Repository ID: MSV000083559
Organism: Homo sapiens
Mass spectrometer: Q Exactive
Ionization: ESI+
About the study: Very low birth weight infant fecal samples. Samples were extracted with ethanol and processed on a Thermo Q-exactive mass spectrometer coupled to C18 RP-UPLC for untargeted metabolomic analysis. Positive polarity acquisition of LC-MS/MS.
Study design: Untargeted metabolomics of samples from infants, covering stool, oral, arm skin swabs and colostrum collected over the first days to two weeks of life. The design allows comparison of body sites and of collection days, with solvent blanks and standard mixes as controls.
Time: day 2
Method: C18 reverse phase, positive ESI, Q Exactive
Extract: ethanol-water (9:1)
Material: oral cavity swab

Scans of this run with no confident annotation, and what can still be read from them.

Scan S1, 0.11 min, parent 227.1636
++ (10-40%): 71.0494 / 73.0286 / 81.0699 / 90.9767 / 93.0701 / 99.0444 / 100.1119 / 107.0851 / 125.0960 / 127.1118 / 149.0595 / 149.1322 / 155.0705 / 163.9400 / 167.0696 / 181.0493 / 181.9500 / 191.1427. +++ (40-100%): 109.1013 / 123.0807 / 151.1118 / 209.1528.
Ion C13H23O3+, likely [M+H]+ of C13H22O3; structure open. Estimated probability 0.90.
Peak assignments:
209.1528 = C13H21O2+ (loss of H2O)
191.1427 = C13H19O+ (loss of 2 H2O)
155.0705 = C8H11O3+ (loss of C5H12)
151.1118 = C10H15O+ (loss of C3H8O2)
149.1322 = C11H17+ (loss of C2H6O3)
127.1118 = C8H15O+
125.0960 = C8H13O+
109.1013 = C8H13+
107.0851 = C8H11+
99.0444 = C5H7O2+
93.0701 = C7H9+
81.0699 = C6H9+
73.0286 = C3H5O2+
71.0494 = C4H7O+

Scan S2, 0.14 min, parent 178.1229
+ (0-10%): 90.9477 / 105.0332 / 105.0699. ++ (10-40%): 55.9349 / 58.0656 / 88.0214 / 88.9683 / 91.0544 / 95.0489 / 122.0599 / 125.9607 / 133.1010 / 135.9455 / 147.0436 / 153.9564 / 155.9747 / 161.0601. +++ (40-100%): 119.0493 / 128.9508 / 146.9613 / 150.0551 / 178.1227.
Ion C11H16NO+, likely [M+H]+ of C11H15NO; structure open. Some main peaks are unassigned, so the spectrum may be mixed.

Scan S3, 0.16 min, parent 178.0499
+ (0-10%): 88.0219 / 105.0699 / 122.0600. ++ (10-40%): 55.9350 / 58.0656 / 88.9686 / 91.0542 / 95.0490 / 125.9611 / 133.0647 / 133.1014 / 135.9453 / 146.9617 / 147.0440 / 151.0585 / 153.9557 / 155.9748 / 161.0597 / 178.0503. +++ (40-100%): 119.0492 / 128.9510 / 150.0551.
Tentative composition C9H8NO3+.

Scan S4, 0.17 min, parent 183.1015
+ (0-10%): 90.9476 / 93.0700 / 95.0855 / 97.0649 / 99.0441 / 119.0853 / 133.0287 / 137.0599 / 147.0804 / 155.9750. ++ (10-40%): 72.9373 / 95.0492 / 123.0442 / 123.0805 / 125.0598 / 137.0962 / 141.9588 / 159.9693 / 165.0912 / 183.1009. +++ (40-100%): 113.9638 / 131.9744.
Ion C10H15O3+, likely [M+H]+ of C10H14O3; structure open. Some main peaks are unassigned, so the spectrum may be mixed.

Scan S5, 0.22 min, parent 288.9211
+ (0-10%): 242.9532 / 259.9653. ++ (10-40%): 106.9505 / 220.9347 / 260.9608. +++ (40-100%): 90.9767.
Likely inorganic or metal-containing ion. Estimated probability 0.80.

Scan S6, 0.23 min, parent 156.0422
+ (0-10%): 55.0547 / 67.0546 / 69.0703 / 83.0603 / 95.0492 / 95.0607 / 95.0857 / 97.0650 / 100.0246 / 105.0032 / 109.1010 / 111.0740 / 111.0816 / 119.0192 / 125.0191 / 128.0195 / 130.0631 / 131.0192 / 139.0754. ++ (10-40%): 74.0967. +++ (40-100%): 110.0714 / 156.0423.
Tentative composition C3H11NO4P+. The call may need more than this one scan.

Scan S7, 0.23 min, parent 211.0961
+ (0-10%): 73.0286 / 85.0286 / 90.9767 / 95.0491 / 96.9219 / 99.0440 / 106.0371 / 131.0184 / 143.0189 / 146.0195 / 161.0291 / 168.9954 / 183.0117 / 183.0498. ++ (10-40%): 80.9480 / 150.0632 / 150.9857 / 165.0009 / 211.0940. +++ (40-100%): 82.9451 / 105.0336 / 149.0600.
Ion C11H15O4+, likely [M+H]+ of C11H14O4; structure open. Estimated probability 0.79.
Peak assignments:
149.0600 = C9H9O2+ (loss of C2H6O2)
105.0336 = C7H5O+
73.0286 = C3H5O2+
Candidates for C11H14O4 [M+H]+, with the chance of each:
2-(2-Hydroxyethoxy)ethyl benzoate, O=C(OCCOCCO)c1ccccc1, p=0.14
none of these, p=0.86

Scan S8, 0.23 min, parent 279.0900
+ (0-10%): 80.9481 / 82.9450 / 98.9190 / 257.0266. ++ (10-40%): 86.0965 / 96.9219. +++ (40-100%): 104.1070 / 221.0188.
By mass alone: 86.0965 C5H12N+.

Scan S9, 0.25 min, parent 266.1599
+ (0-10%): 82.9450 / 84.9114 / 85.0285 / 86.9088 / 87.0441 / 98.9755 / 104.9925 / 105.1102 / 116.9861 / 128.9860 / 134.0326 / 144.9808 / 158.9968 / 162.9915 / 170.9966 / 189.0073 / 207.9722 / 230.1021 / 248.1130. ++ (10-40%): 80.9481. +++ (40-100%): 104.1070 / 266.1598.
Ion C11H24NO6+, likely [M]+ of C11H24NO6; structure open. This scan alone may not settle the call. Estimated probability 0.74.
Peak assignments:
266.1598 = C11H24NO6+ (precursor)
104.1070 = C5H14NO+
87.0441 = C4H7O2+
85.0285 = C4H5O2+
Candidates, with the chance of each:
C[N+](C)(C)CCOC1OC(CO)C(O)C(O)C1O as [M]+, p=0.28
5-aminopentyl beta-mannopyranoside, NCCCCCOC1OC(CO)C(O)C(O)C1O as [M+H]+, p=0.04
none of these, p=0.68

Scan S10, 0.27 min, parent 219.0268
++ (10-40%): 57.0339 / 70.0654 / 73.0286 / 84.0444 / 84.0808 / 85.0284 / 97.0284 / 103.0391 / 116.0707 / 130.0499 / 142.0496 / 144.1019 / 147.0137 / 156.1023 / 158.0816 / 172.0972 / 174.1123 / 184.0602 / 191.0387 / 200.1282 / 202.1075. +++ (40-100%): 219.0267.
By mass alone: 142.0496 C6H8NO3+, 130.0499 C5H8NO3+, 85.0284 C4H5O2+, 84.0444 C4H6NO+, 73.0286 C3H5O2+, 70.0654 C4H8N+, 57.0339 C3H5O+. Commonly read as 84.0444 (glutamate or glutamine fragment), 70.0654 (proline immonium), though other structures fit.

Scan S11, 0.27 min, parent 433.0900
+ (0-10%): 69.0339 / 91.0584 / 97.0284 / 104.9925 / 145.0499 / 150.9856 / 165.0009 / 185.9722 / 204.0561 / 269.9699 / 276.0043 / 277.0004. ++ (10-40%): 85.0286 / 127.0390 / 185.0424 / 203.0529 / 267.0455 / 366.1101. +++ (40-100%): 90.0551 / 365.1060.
By mass alone: 90.0551 C3H8NO2+, 85.0286 C4H5O2+.

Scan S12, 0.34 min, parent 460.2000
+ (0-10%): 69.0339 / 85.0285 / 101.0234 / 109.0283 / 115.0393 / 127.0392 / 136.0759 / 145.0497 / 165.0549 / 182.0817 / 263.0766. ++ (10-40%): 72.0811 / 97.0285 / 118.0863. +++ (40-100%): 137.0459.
By mass alone: 127.0392 C6H7O3+, 118.0863 C5H12NO2+, 85.0285 C4H5O2+, 72.0811 C4H10N+.

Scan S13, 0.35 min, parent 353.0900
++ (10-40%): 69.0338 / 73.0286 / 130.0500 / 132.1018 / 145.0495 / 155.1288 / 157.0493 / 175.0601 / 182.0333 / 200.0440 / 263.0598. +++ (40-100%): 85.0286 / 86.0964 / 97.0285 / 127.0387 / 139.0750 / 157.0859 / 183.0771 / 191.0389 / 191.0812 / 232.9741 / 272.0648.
By mass alone: 130.0500 C5H8NO3+, 86.0964 C5H12N+, 85.0286 C4H5O2+, 73.0286 C3H5O2+, 69.0338 C4H5O+. Commonly read as 86.0964 (leucine or isoleucine immonium), though other structures fit.

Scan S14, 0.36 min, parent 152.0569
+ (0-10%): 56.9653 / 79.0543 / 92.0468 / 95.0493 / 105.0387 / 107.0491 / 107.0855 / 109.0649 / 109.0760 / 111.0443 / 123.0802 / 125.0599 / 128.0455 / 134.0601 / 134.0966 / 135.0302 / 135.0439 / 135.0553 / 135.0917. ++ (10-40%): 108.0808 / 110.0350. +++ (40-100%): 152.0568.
Tentative composition C5H6N5O+.

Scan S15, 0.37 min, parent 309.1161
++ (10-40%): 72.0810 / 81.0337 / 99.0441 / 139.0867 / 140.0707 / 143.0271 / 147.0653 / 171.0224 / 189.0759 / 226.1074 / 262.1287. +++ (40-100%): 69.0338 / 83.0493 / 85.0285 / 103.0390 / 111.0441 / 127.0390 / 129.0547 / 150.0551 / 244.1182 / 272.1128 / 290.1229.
The ion is C12H21O9+. Estimated probability 0.98.
Peak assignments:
189.0759 = C8H13O5+
147.0653 = C6H11O4+
129.0547 = C6H9O3+
127.0390 = C6H7O3+
111.0441 = C6H7O2+
103.0390 = C4H7O3+
99.0441 = C5H7O2+
85.0285 = C4H5O2+
83.0493 = C5H7O+
81.0337 = C5H5O+
69.0338 = C4H5O+

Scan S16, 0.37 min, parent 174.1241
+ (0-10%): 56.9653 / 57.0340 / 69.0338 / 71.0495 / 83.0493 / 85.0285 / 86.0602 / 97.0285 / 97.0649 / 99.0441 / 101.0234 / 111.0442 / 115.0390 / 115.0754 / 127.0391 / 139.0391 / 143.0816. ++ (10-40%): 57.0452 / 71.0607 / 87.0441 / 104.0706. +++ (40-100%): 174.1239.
Ion C7H16N3O2+, likely [M+H]+ of C7H15N3O2; structure open. This scan alone may not settle the call. Estimated probability 0.87.
Peak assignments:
174.1239 = C7H16N3O2+ (precursor)
143.0816 = C6H11N2O2+ (loss of CH5N)
115.0754 = C6H11O2+ (loss of CH5N3)
104.0706 = C4H10NO2+ (loss of C3H6N2)
99.0441 = C5H7O2+ (loss of C2H9N3)
97.0649 = C6H9O+ (loss of CH7N3O)
87.0441 = C4H7O2+ (loss of C3H9N3)
86.0602 = C4H8NO+ (loss of C3H8N2O)
85.0285 = C4H5O2+ (loss of C3H11N3)
83.0493 = C5H7O+ (loss of C2H9N3O)
71.0607 = C3H7N2+
71.0495 = C4H7O+
69.0338 = C4H5O+
57.0452 = C2H5N2+
57.0340 = C3H5O+
Candidates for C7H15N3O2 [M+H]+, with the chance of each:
CN=C(NC)NCCCC(=O)O (in silico), p=0.20
none of these, p=0.80

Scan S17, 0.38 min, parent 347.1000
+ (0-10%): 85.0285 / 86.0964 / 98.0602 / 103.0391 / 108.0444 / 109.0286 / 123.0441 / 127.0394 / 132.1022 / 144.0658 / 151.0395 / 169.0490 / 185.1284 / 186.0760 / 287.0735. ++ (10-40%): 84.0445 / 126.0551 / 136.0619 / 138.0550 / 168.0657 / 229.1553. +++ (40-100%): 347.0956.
By mass alone: 168.0657 C8H10NO3+, 144.0658 C6H10NO3+, 132.1022 C6H14NO2+, 127.0394 C6H7O3+, 126.0551 C6H8NO2+, 109.0286 C6H5O2+, 103.0391 C4H7O3+, 98.0602 C5H8NO+, 86.0964 C5H12N+, 85.0285 C4H5O2+, 84.0445 C4H6NO+. Commonly read as 86.0964 (leucine or isoleucine immonium), 84.0445 (glutamate or glutamine fragment), though other structures fit.

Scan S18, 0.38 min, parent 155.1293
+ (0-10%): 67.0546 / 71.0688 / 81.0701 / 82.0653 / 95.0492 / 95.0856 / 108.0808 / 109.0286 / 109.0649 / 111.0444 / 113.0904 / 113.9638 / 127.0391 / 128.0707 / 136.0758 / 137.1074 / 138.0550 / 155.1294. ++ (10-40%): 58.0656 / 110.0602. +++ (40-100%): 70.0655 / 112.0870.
Ion C7H15N4+, likely [M+H]+ of C7H14N4; structure open. Estimated probability 0.86.
Peak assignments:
155.1294 = C7H15N4+ (precursor)
112.0870 = C5H10N3+ (loss of C2H5N)
70.0655 = C4H8N+ (loss of C3H7N3)
58.0656 = C3H8N+ (loss of C4H7N3)

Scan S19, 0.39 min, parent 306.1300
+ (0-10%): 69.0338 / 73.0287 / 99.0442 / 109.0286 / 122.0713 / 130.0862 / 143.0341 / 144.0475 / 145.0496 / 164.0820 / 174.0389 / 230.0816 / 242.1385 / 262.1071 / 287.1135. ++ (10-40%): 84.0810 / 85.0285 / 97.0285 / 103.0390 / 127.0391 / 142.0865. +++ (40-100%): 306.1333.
By mass alone: 142.0865 C7H12NO2+, 122.0713 C6H8N3+, 109.0286 C6H5O2+, 103.0390 C4H7O3+, 99.0442 C5H7O2+, 85.0285 C4H5O2+, 84.0810 C5H10N+, 73.0287 C3H5O2+, 69.0338 C4H5O+. Commonly read as 84.0810 (lysine or pipecolate immonium), though other structures fit.

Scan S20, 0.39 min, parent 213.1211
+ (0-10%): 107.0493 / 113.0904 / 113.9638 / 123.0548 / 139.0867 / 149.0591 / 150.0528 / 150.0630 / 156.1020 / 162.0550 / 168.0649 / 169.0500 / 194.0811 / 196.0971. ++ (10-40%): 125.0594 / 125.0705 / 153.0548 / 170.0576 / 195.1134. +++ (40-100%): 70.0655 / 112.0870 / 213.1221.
Tentative composition C8H18N2NaO3+. Another ion of the same compound would help confirm this. Estimated probability 0.86.
Peak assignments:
213.1221 = C8H18N2NaO3+ (precursor)
156.1020 = C8H14NO2+ (loss of H4NNaO)
139.0867 = C7H11N2O+ (loss of CH7NaO2)
125.0705 = C6H9N2O+ (loss of C2H9NaO2)
125.0594 = C7H9O2+ (loss of CH9N2NaO)
107.0493 = C7H7O+
70.0655 = C4H8N+

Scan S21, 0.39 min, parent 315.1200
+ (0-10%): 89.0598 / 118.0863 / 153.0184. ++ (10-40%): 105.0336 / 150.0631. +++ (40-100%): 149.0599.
Ranked ion formulas (unconfirmed): C13H19N2O7+ (score 0.12, explains 97%).

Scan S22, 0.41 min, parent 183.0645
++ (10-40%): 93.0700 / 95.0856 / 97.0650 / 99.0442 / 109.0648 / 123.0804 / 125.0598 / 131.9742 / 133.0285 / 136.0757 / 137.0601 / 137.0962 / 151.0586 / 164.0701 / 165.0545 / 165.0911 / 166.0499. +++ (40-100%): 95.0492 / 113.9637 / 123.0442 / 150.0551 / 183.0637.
Precursor loses H2O to 165.0545, CH2O2 to 137.0601, C2H4O2 to 123.0442, C2H2O3 to 109.0648. By mass alone: 99.0442 C5H7O2+, 97.0650 C6H9O+, 95.0856 C7H11+, 93.0700 C7H9+.
